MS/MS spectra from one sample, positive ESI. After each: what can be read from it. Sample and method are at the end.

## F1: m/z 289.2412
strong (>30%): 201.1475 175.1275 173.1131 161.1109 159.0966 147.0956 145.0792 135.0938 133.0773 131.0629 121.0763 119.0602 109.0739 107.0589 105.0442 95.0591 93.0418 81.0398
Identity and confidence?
Unknown. RT 268 s.

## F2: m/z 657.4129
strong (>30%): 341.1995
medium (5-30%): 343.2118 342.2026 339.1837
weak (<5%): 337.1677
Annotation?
Tentative formulas, best first: C37H57N2O8+ 0.09. RT 273 s.

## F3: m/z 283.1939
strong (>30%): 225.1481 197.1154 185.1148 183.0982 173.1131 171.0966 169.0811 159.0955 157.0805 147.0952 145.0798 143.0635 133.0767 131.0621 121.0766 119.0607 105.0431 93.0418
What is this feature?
Fragments with one fitting formula: 119.0607 C7H7N2+. RT 322 s.

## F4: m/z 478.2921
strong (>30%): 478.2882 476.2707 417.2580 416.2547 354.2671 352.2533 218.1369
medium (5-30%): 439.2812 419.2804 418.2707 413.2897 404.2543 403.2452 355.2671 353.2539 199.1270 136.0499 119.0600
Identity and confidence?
Losses from the precursor: C2H4O2 to 418.2707. Fragments with one fitting formula: 119.0600 C7H7N2+. RT 327 s.

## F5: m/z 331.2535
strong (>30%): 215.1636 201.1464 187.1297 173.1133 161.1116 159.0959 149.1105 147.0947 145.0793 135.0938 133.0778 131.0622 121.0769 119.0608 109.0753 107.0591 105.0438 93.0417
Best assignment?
Fragments with one fitting formula: 119.0608 C7H7N2+. RT 366 s.

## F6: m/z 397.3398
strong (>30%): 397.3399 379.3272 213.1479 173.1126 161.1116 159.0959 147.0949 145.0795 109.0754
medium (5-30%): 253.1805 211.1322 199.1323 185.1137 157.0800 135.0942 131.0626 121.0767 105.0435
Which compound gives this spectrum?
Not annotated. RT 372 s.

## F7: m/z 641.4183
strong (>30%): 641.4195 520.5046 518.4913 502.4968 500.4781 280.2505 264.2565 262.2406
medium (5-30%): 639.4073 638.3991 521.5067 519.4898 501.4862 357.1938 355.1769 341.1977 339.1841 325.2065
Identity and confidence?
Unknown. RT 495 s.

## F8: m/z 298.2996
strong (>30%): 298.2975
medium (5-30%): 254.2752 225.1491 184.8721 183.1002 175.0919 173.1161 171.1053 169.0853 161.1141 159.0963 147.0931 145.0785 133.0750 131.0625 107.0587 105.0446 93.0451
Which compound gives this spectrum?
Fragments with one fitting formula: 93.0451 C5H5N2+. RT 511 s.

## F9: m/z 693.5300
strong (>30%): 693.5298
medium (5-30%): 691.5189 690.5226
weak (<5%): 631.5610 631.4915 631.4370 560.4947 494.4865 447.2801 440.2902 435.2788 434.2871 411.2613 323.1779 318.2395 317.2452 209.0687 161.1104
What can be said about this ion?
No annotation. RT 632 s.

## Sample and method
Organism or sample type: Sarcophyton trocheliophorum
Instrument: maXis
Study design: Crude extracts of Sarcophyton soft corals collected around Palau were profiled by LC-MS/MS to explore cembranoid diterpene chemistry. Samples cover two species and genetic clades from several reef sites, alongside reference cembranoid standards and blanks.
Setting: Short Drop-Off, outer slope
Material: soft coral crude extract
Extract: dichloromethane-methanol (1:1)
Method: C18 reverse phase, ESI positive, maXis
Latitude and longitude as deposited: 7.26 N, 134.52 E
Dataset: Sarcophyton coral samples from Palau
